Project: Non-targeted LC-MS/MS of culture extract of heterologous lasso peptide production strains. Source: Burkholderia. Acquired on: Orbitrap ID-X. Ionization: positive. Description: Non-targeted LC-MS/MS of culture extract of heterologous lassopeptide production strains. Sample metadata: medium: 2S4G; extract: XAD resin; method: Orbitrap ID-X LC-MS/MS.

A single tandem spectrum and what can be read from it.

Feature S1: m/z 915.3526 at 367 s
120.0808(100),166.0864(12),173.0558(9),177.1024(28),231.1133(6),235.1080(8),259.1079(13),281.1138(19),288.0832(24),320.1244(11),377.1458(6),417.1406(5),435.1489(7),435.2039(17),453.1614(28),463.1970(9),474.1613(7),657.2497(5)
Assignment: Small ions: 173.0558 C6H9N2O4+, 120.0808 C8H10N+. No confident formula. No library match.
